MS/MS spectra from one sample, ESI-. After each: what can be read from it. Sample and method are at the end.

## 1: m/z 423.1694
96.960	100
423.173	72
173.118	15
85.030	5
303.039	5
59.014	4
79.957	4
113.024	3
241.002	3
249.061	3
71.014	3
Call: Formula candidates: C18H31O9S- 0.55. If right, neutral C18H32O9S, [M-H]-. If C18H31O9S-: main product ions: 173.118 C9H17O3-, 96.960 HO4S-, 85.030 C4H5O2-, 59.014 C2H3O2-. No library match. Collision energy 27.5.

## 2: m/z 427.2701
59.014	100	C2H3O2-
61.988	5
96.960	4
Call: Best ion formula, uncertain: C23H39O7-. Confidence 0.67. Collision energy 27.5.

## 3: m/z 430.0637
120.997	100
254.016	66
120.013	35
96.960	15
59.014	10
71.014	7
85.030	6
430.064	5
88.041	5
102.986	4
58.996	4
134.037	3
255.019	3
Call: By mass alone: 85.030 C4H5O2-, 71.014 C3H3O2-, 59.014 C2H3O2-. Formula candidates: C13H20NO13S- 0.39. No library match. Collision energy 27.5.

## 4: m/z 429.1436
429.143	100	C16H29O11S- (precursor)
96.960	68	HO4S-
241.002	5	C6H9O8S-
138.971	4	C2H3O5S-
79.957	3
198.992	3
95.952	2
Call: Best ion formula, uncertain: C16H29O11S-. Confidence 0.51. Collision energy 27.5.

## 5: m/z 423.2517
255.233	100	C16H31O2-
423.251	26	C20H40O7P- (precursor)
78.959	12	O3P-
167.012	11	C4H8O5P-
256.236	10
110.985	8	CH4O4P-
Call: [M-H]- of C20H41O7P; a weak lead is CCCCCCCCCCCCCCCC(=O)OCC(O)COP(=O)(O)OC or something close to it. Likely class: Glycerophospholipids. Confidence 0.56. Collision energy 27.5.
Candidates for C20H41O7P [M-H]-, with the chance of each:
56% CCCCCCCCCCCCCCCC(=O)OCC(O)COP(=O)(O)OC
4% CCCCCCCCCCCCCCCC(=O)OC(CO)COP(=O)(O)OC (in silico)
4% (2-methoxy-3-phosphonooxypropyl) hexadecanoate, CCCCCCCCCCCCCCCC(=O)OCC(COP(=O)(O)O)OC
36% not listed

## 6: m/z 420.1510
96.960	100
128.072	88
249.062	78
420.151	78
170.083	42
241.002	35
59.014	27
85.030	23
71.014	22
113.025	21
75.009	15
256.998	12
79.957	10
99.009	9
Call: By mass alone: 170.083 C8H12NO3-, 128.072 C6H10NO2-, 113.025 C5H5O3-, 99.009 C4H3O3-, 85.030 C4H5O2-, 75.009 C2H3O3-, 71.014 C3H3O2-, 59.014 C2H3O2-. Often a marker: 113.025 (hexuronic acid or hexose fragment); isomers are possible. No confident formula. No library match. Collision energy 27.5.

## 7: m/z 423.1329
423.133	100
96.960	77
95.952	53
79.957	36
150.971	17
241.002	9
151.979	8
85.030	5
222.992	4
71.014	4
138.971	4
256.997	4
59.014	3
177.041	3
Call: By mass alone: 85.030 C4H5O2-. Formula candidates: C17H27O10S- 0.10. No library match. Collision energy 27.5.

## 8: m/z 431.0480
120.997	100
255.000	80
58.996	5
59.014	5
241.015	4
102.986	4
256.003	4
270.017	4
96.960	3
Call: Formula candidates: C18H15N4O5S2- 0.62. If right, neutral C18H16N4O5S2, [M-H]-. If C18H15N4O5S2-: fragment formulas: 120.997 C3H5O3S-, 59.014 C2H3O2-, 58.996 C2H3S-. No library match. Collision energy 27.5.

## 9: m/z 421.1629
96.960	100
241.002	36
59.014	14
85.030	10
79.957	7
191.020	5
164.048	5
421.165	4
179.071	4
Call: By mass alone: 85.030 C4H5O2-, 59.014 C2H3O2-. Formula candidates: C17H29N2O8S- 0.10. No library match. Collision energy 27.5.

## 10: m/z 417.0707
331.070	100	C10H19O10S- (loss of C3H2O3)
96.960	94	HO4S-
373.081	44	C12H21O11S- (loss of CO2)
417.070	35	C13H21O13S- (precursor)
59.014	18	C2H3O2-
85.030	16	C4H5O2-
103.004	8	C3H3O4-
241.003	7	C6H9O8S-
165.056	7	C9H9O3-
332.073	6
164.987	6	C4H5O5S-
79.957	5
150.032	4
374.084	4
Call: Best ion formula, uncertain: C13H21O13S-. Confidence 0.59. Collision energy 27.5.
Candidates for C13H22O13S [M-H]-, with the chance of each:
7% CC1COC(COS(=O)(=O)O)C(OC2OC(C(=O)O)C(O)C(O)C2O)C1O
5% O=S1(=O)OC2C(O)C(O)C(OC3OC(CO)C(O)C(O)C3O)C(CO)C2O1
88% not listed

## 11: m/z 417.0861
96.960	100	HO4S-
417.086	54	C17H21O10S- (precursor)
241.002	12	C6H9O8S-
79.957	6
59.014	5	C2H3O2-
95.952	4
138.971	4	C2H3O5S-
Call: C17H21O10S-; most likely C17H22O10S as [M-H]-. No structure assigned. Confidence 0.70. Collision energy 27.5.

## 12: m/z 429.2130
59.014	100	C2H3O2-
96.960	10
71.014	5	C3H3O2-
85.030	4
Call: C21H33O9-; most likely C21H34O9 as [M-H]-. No structure assigned. Confidence 0.72. Collision energy 27.5.

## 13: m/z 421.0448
96.960	100	HO4S-
241.002	39	C6H9O8S-
421.041	37	C15H17O12S- (precursor)
135.045	16	C8H7O2-
377.055	9	C14H17O10S- (loss of CO2)
138.971	9	C2H3O5S-
85.030	5	C4H5O2-
59.014	5	C2H3O2-
79.957	5
71.014	4	C3H3O2-
179.035	3
Call: Best ion formula, uncertain: C15H17O12S-. Confidence 0.51. Collision energy 27.5.

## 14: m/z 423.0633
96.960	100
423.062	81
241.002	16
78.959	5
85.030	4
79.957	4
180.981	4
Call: Formula candidates: C12H23O12S2- 0.48; C15H20ClN2O8S- 0.10. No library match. Collision energy 27.5.

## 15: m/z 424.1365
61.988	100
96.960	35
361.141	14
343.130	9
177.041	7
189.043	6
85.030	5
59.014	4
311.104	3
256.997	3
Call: Formula candidates: C19H26N3O4S2- 0.52. If C19H26N3O4S2-: fragments: 177.041 C7H13OS2-, 96.960 HO4S-, 85.030 C4H5O2-, 59.014 C2H3O2-. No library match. Collision energy 27.5.

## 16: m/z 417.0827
417.083	100	C20H17O10- (precursor)
255.030	86
284.033	81	C15H8O6-•
227.035	66	C13H7O4-
285.040	28
96.960	22
256.035	13
181.051	5	C9H9O4-
228.038	5
166.027	4
151.004	4
59.014	3
Call: Likely Juglanin, O=c1c(OC2OC(CO)C(O)C2O)c(-c2ccc(O)cc2)oc2cc(O)cc(O)c12 or a close isomer (C20H18O10, [M-H]-). Likely class: Flavonoids. Confidence 0.84. Collision energy 27.5.
Candidates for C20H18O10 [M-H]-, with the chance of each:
20% Juglanin, O=c1c(OC2OC(CO)C(O)C2O)c(-c2ccc(O)cc2)oc2cc(O)cc(O)c12
14% Kaempferol-3-O-arabinoside, O=c1c(OC2OCC(O)C(O)C2O)c(-c2ccc(O)cc2)oc2cc(O)cc(O)c12
66% not listed

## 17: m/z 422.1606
96.960	100	HO4S-
306.077	96	C10H16N3O6S-
143.046	50	C5H7N2O3-
128.036	37	C5H6NO3-
59.014	25	C2H3O2-
272.089	21	C10H14N3O6-
74.025	17	C2H4NO2-
241.002	16	C6H9O8S-
160.008	16	C5H6NO3S-
99.057	13	C4H7N2O-
85.030	12	C4H5O2-
254.078	12	C10H12N3O5-
79.957	10
179.047	10	C8H7N2O3-
Call: C16H28N3O8S-; most likely C16H29N3O8S as [M-H]-. No structure assigned. Likely class: Carboxylic acids and derivatives. Confidence 0.87. Collision energy 27.5.

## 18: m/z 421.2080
96.960	100
199.134	73	C11H19O3-
59.014	69	C2H3O2-
241.002	23
79.957	9
61.988	8
71.014	7	C3H3O2-
85.030	6	C4H5O2-
113.025	5	C5H5O3-
138.971	5
89.025	5	C3H5O3-
101.025	5	C4H5O3-
200.137	5
153.129	5	C10H17O-
Call: Best ion formula, uncertain: C19H33O10-. Confidence 0.83. Collision energy 27.5.

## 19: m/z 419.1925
197.118	100	C11H17O3-
59.014	49	C2H3O2-
96.960	25
137.097	18	C9H13O-
299.104	10
85.030	9	C4H5O2-
71.014	8	C3H3O2-
113.025	8	C5H5O3-
153.129	8	C10H17O-
198.122	7
61.988	6
101.025	6	C4H5O3-
89.025	6	C3H5O3-
215.092	5	C10H15O5-
Call: Tentatively the lipid FA 11:2;O ester of glucose (C17H28O8, [M+CH3COO]-). Confidence 0.60. Collision energy 27.5.

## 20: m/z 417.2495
59.014	100	C2H3O2-
96.960	19
71.014	6	C3H3O2-
85.030	5	C4H5O2-
101.025	5	C4H5O3-
375.240	4	C19H35O7- (loss of C2H2O)
Call: C21H37O8-; most likely C21H38O8 as [M-H]-. No structure assigned. Confidence 0.90. Collision energy 27.5.

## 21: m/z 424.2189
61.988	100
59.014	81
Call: By mass alone: 59.014 C2H3O2-. Formula candidates: C18H34NO10- 0.62. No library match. Collision energy 27.5.

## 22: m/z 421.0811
421.081	100	C16H21O11S- (precursor)
96.960	96	HO4S-
79.957	18
110.976	17	CH3O4S-
138.971	13	C2H3O5S-
95.952	13
198.992	11	C4H7O7S-
259.013	8	C6H11O9S-
59.014	6	C2H3O2-
241.002	6	C6H9O8S-
256.998	4
80.965	3
71.014	3
85.030	3
Call: Best ion formula, uncertain: C16H21O11S-. Confidence 0.51. Collision energy 27.5.

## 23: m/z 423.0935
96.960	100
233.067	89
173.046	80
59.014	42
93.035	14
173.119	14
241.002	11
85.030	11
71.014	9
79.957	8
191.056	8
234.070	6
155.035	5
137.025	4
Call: By mass alone: 173.119 C9H17O3-, 155.035 C7H7O4-, 93.035 C6H5O-, 85.030 C4H5O2-, 71.014 C3H3O2-, 59.014 C2H3O2-. No confident formula. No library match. Collision energy 27.5.

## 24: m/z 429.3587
429.358	100	C25H49O5- (precursor)
75.009	82	C2H3O3-
72.993	13	C2HO3-
73.030	7	C3H5O2-
Call: Best ion formula, uncertain: C25H49O5-. Confidence 0.76. Collision energy 27.5.

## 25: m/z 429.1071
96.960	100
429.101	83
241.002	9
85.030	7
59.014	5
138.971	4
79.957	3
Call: By mass alone: 85.030 C4H5O2-. Formula candidates: C15H25O12S- 0.18. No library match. Collision energy 27.5.

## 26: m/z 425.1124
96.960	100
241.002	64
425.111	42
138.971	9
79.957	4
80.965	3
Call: Formula candidates: C16H25O11S- 0.12. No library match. Collision energy 27.5.

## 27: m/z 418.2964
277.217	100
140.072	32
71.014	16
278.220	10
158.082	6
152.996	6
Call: Formula candidates: C25H40NO4- 0.77. If right, neutral C25H41NO4, [M-H]-. If C25H40NO4-: fragment formulas: 277.217 C18H29O2-, 158.082 C7H12NO3-, 140.072 C7H10NO2-, 71.014 C3H3O2-. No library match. Collision energy 27.5.

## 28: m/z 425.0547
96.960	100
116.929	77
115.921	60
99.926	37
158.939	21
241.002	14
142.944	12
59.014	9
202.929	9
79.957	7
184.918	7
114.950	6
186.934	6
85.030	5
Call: By mass alone: 85.030 C4H5O2-, 59.014 C2H3O2-. No confident formula. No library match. Collision energy 27.5.

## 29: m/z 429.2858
59.014	100	C2H3O2-
295.227	13	C18H31O3-
Call: Best ion formula, uncertain: C23H41O7-. Confidence 0.67. Collision energy 27.5.

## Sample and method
Species named by the depositors: Pithecellobium dulce
Mass spectrometer: Q Exactive
Data set: Reference metabolome of Pithecellobium dulce, several tissues, redundant spectra removed
